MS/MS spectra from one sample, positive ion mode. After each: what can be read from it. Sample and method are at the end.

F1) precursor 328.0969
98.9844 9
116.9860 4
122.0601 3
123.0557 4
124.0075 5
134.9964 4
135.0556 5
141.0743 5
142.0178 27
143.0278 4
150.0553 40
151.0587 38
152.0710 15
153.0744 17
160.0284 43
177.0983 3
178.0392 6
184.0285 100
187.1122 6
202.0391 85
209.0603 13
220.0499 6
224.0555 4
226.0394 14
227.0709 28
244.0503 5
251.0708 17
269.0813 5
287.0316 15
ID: Composition C13H18N3O5S+; not identified further. This scan alone may not settle the call. Estimated probability 0.96. Collision energy 40.
Annotated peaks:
  m/z 123.0557 C6H7N2O+
  m/z 135.0556 C7H7N2O+
  m/z 141.0743 C8H13S+
  m/z 142.0178 C2H8NO4S+
  m/z 150.0553 C8H8NO2+
  m/z 152.0710 C8H10NO2+
  m/z 184.0285 C4H10NO5S+
  m/z 209.0603 C6H13N2O4S+
  m/z 251.0708 C8H15N2O5S+ loss of C5H3N

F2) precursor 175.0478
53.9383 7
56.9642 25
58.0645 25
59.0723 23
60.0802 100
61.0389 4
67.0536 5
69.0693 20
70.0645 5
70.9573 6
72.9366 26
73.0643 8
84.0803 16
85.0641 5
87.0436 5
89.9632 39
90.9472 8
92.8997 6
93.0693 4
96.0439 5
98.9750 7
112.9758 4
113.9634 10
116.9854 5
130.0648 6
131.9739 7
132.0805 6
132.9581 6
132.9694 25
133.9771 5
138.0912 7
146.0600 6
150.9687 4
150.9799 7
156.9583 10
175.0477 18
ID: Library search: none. Formula: undetermined. Collision energy 30.

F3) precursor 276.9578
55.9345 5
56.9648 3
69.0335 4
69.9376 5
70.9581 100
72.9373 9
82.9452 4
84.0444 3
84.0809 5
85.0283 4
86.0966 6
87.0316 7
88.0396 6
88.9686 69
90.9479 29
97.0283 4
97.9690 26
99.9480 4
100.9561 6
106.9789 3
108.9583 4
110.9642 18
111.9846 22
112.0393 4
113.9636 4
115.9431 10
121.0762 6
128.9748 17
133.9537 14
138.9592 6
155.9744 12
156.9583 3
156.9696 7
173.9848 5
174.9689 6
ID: Reads as inorganic or metal-containing ion. Estimated probability 0.65. Collision energy 50.

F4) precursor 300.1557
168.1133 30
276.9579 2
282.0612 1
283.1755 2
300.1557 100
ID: C13H22N3O5+; most likely C13H21N3O5 as [M+H]+. No structure assigned. Estimated probability 0.71. Collision energy 10.
Annotated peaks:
  m/z 168.1133 C8H14N3O+
  m/z 300.1557 C13H22N3O5+ (precursor)
Structure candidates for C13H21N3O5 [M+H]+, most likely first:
  CCCCc1cn(C2OC(CO)C(O)C2O)c(=O)nc1N 22%
  CCN(CC)c1ccn(C2OC(CO)C(O)C2O)c(=O)n1 12%
  CCCCNc1ccn(C2OC(CO)C(O)C2O)c(=O)n1 8%
  none of these 58%

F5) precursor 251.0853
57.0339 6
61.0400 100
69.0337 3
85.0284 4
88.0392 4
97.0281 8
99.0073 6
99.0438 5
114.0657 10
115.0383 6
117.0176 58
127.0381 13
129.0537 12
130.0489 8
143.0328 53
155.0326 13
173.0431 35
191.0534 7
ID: Ion formula probably C12H15N2O2S+. Much of the strong signal is not assigned to this ion. Collision energy 30.

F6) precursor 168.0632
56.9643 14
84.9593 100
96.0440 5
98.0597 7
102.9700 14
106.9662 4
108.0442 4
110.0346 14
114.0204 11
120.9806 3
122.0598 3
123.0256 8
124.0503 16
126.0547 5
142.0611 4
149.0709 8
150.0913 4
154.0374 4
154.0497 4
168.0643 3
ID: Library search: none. Formula: undetermined. Low-mass fragments fit 126.0547 C6H8NO2+, 124.0503 C5H6N3O+, 110.0346 C4H4N3O+. Collision energy 30.

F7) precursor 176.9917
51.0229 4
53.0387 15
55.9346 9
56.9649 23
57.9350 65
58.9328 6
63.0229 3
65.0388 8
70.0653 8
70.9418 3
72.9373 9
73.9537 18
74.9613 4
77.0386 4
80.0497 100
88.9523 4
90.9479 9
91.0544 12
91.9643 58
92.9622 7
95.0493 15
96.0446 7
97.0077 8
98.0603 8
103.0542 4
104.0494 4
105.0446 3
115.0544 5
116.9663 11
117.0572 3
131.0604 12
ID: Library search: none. Formula: undetermined. Collision energy 80.

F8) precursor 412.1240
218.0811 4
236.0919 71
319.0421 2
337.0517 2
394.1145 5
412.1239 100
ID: Ion formula probably C18H22NO10+. Estimated probability 0.63. Collision energy 15.
Annotated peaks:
  m/z 218.0811 C12H12NO3+
  m/z 236.0919 C12H14NO4+
  m/z 394.1145 C18H20NO9+ loss of H2O
  m/z 412.1239 C18H22NO10+ (precursor)

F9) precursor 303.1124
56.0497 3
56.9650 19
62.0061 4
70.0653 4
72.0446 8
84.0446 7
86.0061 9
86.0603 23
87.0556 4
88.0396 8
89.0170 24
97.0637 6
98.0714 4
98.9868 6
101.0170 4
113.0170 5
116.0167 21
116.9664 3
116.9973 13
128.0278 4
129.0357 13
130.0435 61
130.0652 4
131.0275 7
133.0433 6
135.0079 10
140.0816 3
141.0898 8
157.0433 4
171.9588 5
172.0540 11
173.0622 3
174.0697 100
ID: Ion formula probably C11H19N4O4S+. This scan alone may not settle the call. Estimated probability 0.90. Collision energy 60.
Annotated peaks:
  m/z 70.0653 C4H8N+
  m/z 72.0446 C3H6NO+
  m/z 84.0446 C4H6NO+
  m/z 86.0061 C3H4NS+
  m/z 86.0603 C4H8NO+
  m/z 87.0556 C3H7N2O+
  m/z 88.0396 C3H6NO2+
  m/z 89.0170 C2H5N2S+
  m/z 98.0714 C4H8N3+
  m/z 101.0170 C3H5N2S+
  m/z 113.0170 C4H5N2S+
  m/z 116.0167 C4H6NOS+
  m/z 128.0278 C4H6N3S+
  m/z 130.0435 C4H8N3S+
  m/z 131.0275 C4H7N2OS+
  m/z 133.0433 C4H9N2OS+
  m/z 172.0540 C6H10N3OS+
  m/z 174.0697 C6H12N3OS+

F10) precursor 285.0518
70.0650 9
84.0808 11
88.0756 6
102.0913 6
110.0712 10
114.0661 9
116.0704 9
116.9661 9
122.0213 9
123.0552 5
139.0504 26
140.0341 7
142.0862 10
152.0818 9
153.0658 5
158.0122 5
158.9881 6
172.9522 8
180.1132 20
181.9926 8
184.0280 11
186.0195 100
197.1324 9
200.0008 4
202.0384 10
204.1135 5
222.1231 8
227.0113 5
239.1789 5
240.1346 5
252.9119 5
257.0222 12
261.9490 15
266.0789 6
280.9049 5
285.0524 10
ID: C9H14N2NaO5S+; most likely C9H14N2O5S as [M+Na]+. No structure assigned. This scan alone may not settle the call. Estimated probability 0.92. Collision energy 30.
Annotated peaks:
  m/z 70.0650 C4H8N+
  m/z 84.0808 C5H10N+
  m/z 88.0756 C4H10NO+
  m/z 102.0913 C5H12NO+
  m/z 116.0704 C5H10NO2+
  m/z 122.0213 C4H5NNaO2+
  m/z 123.0552 C6H7N2O+
  m/z 139.0504 C6H7N2O2+
  m/z 140.0341 C6H6NO3+
  m/z 142.0862 C7H12NO2+
  m/z 153.0658 C7H9N2O2+
  m/z 158.0122 C2H8NO5S+
  m/z 172.9522 C3H2NaO5S+
  m/z 184.0280 C4H10NO5S+
  m/z 186.0195 C5H9NNaO3S+ loss of C4H5NO2
  m/z 200.0008 C7H6NO4S+ loss of C2H8NNaO
  m/z 285.0524 C9H14N2NaO5S+ (precursor)

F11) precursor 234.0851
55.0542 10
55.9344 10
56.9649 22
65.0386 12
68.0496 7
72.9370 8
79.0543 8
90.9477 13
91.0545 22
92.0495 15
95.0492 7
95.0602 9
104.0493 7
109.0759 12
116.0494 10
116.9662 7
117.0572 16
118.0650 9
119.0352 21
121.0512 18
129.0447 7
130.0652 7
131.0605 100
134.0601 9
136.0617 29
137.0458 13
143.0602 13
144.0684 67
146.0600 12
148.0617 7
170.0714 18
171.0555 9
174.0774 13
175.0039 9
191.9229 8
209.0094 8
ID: Ion formula probably C9H13N3NaO3+. Estimated probability 0.53. Collision energy 60.
Annotated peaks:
  m/z 55.0542 C4H7+
  m/z 65.0386 C5H5+
  m/z 68.0496 C4H6N+
  m/z 79.0543 C6H7+
  m/z 91.0545 C7H7+
  m/z 92.0495 C6H6N+
  m/z 95.0492 C6H7O+
  m/z 95.0602 C5H7N2+
  m/z 104.0493 C7H6N+
  m/z 109.0759 C6H9N2+
  m/z 116.0494 C8H6N+
  m/z 117.0572 C8H7N+•
  m/z 118.0650 C8H8N+
  m/z 129.0447 C8H5N2+
  m/z 131.0605 C8H7N2+
  m/z 134.0601 C8H8NO+
  m/z 143.0602 C9H7N2+ loss of H6NNaO3
  m/z 144.0684 C9H8N2+•
  m/z 146.0600 C9H8NO+ loss of H5N2NaO2
  m/z 174.0774 C8H11N2NaO+•

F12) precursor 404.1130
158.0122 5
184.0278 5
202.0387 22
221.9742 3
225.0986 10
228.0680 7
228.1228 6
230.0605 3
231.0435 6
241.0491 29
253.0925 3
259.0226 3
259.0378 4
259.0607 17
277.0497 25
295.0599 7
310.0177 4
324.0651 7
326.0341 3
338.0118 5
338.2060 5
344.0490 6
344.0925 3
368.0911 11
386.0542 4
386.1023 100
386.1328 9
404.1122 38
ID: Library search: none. Formula candidates: C15H22N3O8S+, score 0.23. Losses from the precursor: H2O to 386.1023, 2 H2O to 368.0911. Collision energy 20.

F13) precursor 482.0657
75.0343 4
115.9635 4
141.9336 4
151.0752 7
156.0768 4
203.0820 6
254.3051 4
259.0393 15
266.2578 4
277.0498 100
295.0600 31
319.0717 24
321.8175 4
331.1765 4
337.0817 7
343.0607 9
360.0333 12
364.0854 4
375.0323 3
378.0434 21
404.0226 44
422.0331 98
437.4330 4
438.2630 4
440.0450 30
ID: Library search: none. Formula candidates: C22H16N3O8S+, score 0.44. Collision energy 20.

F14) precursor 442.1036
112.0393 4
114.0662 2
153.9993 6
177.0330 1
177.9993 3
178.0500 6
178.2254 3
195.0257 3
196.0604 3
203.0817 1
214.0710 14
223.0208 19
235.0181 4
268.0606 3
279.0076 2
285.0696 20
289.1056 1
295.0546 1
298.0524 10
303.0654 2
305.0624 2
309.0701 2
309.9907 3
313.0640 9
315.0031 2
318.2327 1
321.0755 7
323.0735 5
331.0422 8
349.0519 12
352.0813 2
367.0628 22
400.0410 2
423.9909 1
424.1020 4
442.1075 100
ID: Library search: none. Formula: undetermined. Low-mass fragments fit 114.0662 C4H8N3O+, 112.0393 C5H6NO2+. Collision energy 20.

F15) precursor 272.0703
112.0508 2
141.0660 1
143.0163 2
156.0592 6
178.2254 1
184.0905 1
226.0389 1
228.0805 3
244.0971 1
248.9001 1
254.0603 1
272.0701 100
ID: C10H14N3O4S+; most likely C10H13N3O4S as [M+H]+. No structure assigned. This scan alone may not settle the call. Estimated probability 0.76. Collision energy 10.
Annotated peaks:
  m/z 112.0508 C4H6N3O+
  m/z 141.0660 C6H9N2O2+
  m/z 143.0163 C6H7O2S+
  m/z 156.0592 C6H10N3S+
  m/z 184.0905 C8H14N3S+ loss of C2O4
  m/z 228.0805 C9H14N3O2S+ loss of CO2
  m/z 254.0603 C10H12N3O3S+ loss of H2O
  m/z 272.0701 C10H14N3O4S+ (precursor)

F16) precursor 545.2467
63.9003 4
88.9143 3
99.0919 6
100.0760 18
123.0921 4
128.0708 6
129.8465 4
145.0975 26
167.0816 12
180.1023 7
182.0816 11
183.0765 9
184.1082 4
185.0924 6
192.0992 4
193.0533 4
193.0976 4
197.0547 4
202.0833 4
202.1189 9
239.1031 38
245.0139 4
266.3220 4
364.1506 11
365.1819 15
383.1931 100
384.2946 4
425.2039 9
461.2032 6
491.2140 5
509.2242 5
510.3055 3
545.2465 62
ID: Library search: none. Formula: undetermined. Losses from the precursor: C6H10O5 to 383.1931. Low-mass fragments fit 167.0816 C8H11N2O2+, 145.0975 C6H13N2O2+, 128.0708 C6H10NO2+, 100.0760 C5H10NO+, 99.0919 C5H11N2+. Collision energy 25.

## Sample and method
Study organism: Homo sapiens
Dataset: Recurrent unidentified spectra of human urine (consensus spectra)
